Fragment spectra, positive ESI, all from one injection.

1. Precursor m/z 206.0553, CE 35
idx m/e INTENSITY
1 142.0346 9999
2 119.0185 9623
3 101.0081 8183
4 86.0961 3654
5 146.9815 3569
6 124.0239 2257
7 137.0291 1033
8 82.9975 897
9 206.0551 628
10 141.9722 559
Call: Best ion formula, uncertain: C5H14NNaO4P+. tR 784 s.

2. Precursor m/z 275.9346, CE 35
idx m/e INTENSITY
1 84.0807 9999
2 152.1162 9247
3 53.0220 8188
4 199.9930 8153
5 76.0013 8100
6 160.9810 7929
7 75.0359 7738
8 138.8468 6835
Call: Reads as inorganic or metal-containing ion. A better scan would help confirm this. Estimated probability 0.78. tR 787 s.

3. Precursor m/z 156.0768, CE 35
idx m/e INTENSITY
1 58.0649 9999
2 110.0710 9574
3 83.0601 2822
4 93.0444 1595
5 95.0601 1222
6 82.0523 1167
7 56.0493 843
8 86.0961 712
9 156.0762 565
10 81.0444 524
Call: Likely histidine, NC(Cc1c[nH]cn1)C(=O)O (C6H9N3O2, [M+H]+). Likely class: Carboxylic acids and derivatives. Estimated probability 0.85. The spectrum may be mixed. tR 782 s.
Possible structures for C6H9N3O2 [M+H]+ (probability): 0.85 histidine, NC(Cc1c[nH]cn1)C(=O)O; 0.15 none of these
Assigned peaks: 56.0493 C3H6N+ loss of C3H4N2O2; 58.0649 C3H8N+ loss of C3H2N2O2; 81.0444 C4H5N2+ (*Cc1c[nH]cn1); 83.0601 C4H7N2+ (*Cc1c[nH]cn1); 93.0444 C5H5N2+ loss of CH5NO2; 95.0601 C5H7N2+ loss of CH3NO2; 110.0710 C5H8N3+ histidine immonium; 156.0762 C6H10N3O2+ precursor

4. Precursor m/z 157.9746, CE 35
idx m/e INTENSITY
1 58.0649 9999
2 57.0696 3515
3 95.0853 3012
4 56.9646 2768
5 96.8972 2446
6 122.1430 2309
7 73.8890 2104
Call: No confident formula. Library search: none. The spectrum may be mixed. tR 786 s.

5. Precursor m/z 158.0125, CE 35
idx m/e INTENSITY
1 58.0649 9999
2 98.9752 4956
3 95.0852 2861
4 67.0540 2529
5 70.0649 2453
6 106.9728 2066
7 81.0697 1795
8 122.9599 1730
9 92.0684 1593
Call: No confident formula. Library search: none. The spectrum may be mixed. tR 783 s.

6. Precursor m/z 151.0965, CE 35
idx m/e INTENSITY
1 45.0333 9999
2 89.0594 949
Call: Tentatively Triethylene glycol, OCCOCCOCCO (C6H14O4, [M+H]+). Likely class: Organooxygen compounds. Estimated probability 0.56. tR 786 s.
Possible structures for C6H14O4 [M+H]+ (probability): 0.56 Triethylene glycol, OCCOCCOCCO; 0.44 none of these
Assigned peaks: 45.0333 C2H5O+ loss of C4H10O3; 89.0594 C4H9O2+ loss of C2H6O2

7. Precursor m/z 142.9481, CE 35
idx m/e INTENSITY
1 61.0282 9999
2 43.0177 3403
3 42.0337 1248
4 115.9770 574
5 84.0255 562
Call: No confident formula. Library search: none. tR 785 s.

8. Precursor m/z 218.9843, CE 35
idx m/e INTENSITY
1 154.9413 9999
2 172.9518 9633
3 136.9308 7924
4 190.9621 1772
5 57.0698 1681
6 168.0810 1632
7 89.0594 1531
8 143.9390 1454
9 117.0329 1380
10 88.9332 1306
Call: Reads as inorganic or metal-containing ion. Estimated probability 0.80. tR 782 s.

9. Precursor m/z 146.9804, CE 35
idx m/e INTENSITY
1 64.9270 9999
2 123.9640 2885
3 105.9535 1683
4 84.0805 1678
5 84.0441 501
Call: Reads as inorganic or metal-containing ion. Estimated probability 0.80. tR 784 s.

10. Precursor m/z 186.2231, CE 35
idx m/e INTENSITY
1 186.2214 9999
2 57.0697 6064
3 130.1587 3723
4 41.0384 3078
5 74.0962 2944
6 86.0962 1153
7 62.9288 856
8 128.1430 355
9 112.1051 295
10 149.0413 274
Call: By mass alone: 130.1587 C8H20N+, 128.1430 C8H18N+, 86.0962 C5H12N+, 74.0962 C4H12N+, 57.0697 C4H9+. No confident formula. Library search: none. tR 784 s.

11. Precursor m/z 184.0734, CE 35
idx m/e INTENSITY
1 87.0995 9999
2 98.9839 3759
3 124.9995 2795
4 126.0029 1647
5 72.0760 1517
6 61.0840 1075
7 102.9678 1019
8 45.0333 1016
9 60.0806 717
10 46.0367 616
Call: The ion is C5H15NO4P+. Much of the strong signal is not assigned to this ion. tR 787 s.

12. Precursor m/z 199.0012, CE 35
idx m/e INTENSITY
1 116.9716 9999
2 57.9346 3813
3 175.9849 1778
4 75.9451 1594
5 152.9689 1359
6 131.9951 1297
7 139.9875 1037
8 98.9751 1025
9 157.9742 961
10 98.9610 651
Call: Reads as inorganic or metal-containing ion. Estimated probability 0.80. tR 783 s.

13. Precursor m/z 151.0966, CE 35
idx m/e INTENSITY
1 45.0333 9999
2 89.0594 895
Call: Tentatively Triethylene glycol, OCCOCCOCCO (C6H14O4, [M+H]+). Likely class: Organooxygen compounds. Estimated probability 0.56. tR 781 s.
Possible structures for C6H14O4 [M+H]+ (probability): 0.56 Triethylene glycol, OCCOCCOCCO; 0.44 none of these
Assigned peaks: 45.0333 C2H5O+ loss of C4H10O3; 89.0594 C4H9O2+ loss of C2H6O2

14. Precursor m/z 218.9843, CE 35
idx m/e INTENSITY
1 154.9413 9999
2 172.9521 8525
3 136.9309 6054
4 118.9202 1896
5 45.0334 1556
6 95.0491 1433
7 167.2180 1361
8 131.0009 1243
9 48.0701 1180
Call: Reads as inorganic or metal-containing ion. Estimated probability 0.80. tR 786 s.

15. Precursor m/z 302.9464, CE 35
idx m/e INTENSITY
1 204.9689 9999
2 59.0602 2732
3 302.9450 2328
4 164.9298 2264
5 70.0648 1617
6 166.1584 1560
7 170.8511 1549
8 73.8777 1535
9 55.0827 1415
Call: Reads as salt cluster ion (C3H7O10PNa3+). A better scan would help confirm this. Estimated probability 0.92. tR 783 s.

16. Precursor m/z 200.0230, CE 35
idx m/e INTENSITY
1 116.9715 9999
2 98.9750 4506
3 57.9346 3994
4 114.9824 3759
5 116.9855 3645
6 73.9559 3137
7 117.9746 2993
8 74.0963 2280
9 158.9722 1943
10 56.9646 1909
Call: Reads as inorganic or metal-containing ion. Estimated probability 0.80. tR 785 s.

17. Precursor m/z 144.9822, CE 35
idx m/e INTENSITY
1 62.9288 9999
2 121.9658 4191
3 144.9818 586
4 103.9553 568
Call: Reads as inorganic or metal-containing ion. Estimated probability 0.80. tR 784 s.

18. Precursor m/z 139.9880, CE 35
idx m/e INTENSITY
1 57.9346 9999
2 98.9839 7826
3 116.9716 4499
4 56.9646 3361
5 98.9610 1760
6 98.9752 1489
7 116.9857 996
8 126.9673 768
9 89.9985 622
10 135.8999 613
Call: Reads as inorganic or metal-containing ion. Estimated probability 0.80. The spectrum may be mixed. tR 785 s.

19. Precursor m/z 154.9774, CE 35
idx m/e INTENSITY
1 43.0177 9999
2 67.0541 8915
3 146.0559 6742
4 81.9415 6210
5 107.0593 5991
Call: Reads as inorganic or metal-containing ion. A better scan would help confirm this. Estimated probability 0.78. tR 784 s.

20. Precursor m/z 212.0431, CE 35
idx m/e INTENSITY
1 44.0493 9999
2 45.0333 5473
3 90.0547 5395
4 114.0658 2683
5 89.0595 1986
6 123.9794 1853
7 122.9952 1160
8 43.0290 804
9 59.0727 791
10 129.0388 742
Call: Likely Phosphocreatine, CN(CC(=O)O)C(=N)NP(=O)(O)O (C4H10N3O5P, [M+H]+). Likely class: Carboxylic acids and derivatives. Estimated probability 0.77. tR 785 s.
Possible structures for C4H10N3O5P [M+H]+ (probability): 0.77 Phosphocreatine, CN(CC(=O)O)C(=N)NP(=O)(O)O; 0.03 CC(NC(=N)NP(=O)(O)O)C(=O)O (in silico); 0.03 2-[[methanimidoyl(phosphono)amino]-methylamino]acetic acid, CN(CC(=O)O)N(C=N)P(=O)(O)O; 0.17 none of these
Assigned peaks: 44.0493 C2H6N+ loss of C2H5N2O5P; 45.0333 C2H5O+ loss of C2H6N3O4P; 90.0547 C3H8NO2+ loss of CH3N2O3P; 114.0658 C4H8N3O+ loss of H3PO4; 123.9794 CH3NO4P+ loss of C3H8N2O

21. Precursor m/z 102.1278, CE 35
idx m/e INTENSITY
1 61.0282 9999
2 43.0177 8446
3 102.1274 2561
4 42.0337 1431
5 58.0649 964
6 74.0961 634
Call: The ion is C6H16N+. Much of the strong signal is not assigned to this ion. tR 781 s.

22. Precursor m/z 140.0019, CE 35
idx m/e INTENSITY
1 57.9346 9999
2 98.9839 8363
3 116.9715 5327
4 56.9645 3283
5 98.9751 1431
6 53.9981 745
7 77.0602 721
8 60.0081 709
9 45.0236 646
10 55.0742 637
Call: Reads as inorganic or metal-containing ion. Estimated probability 0.80. tR 785 s.

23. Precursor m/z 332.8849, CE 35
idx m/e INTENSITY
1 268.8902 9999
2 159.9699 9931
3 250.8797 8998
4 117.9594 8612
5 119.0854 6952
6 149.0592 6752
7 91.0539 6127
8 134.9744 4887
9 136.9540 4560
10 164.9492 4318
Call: Reads as inorganic or metal-containing ion. Estimated probability 0.65. tR 782 s.

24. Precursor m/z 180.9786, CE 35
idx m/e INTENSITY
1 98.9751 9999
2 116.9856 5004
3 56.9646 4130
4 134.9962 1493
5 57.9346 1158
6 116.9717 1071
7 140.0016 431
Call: Reads as inorganic or metal-containing ion. Estimated probability 0.80. The spectrum may be mixed. tR 787 s.

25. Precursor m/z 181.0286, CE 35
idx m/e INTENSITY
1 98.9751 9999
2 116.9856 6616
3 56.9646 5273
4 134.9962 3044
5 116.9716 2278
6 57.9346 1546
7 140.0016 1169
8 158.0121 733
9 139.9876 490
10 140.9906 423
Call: Reads as inorganic or metal-containing ion. Estimated probability 0.80. tR 785 s.

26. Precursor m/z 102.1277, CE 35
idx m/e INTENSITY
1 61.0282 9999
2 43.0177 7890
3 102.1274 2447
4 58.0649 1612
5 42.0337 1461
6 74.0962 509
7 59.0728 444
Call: The ion is C6H16N+. Much of the strong signal is not assigned to this ion. tR 786 s.

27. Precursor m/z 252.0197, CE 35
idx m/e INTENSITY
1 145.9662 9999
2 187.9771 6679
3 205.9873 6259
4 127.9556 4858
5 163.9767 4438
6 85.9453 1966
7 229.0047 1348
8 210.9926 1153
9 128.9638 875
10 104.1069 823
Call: Reads as inorganic or metal-containing ion. Estimated probability 0.80. tR 782 s.

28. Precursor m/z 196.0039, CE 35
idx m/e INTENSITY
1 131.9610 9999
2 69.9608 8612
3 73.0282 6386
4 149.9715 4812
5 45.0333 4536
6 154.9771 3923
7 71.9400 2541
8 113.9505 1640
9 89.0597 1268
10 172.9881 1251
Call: Reads as inorganic or metal-containing ion. Estimated probability 0.80. tR 782 s.

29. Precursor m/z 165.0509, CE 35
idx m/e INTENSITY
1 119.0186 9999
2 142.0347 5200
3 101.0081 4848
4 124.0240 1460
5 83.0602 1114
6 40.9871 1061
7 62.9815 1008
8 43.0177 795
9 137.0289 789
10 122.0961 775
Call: Reads as magnesium adduct ion (MgC6H9N2O2+). Estimated probability 0.65. tR 784 s.

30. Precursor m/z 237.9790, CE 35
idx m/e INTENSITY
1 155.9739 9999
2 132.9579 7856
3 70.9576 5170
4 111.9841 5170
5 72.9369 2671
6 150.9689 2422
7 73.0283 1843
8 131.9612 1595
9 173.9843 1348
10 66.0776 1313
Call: Reads as inorganic or metal-containing ion. Estimated probability 0.80. tR 784 s.

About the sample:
Species: Homo sapiens
Acquired on: Thermo Orbitrap Fusion Lumos Tribrid
Treatment: untreated control
Material: CAR-T cells
Health: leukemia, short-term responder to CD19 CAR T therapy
Method: HILIC positive mode
This injection: outcome: Short term responders
Data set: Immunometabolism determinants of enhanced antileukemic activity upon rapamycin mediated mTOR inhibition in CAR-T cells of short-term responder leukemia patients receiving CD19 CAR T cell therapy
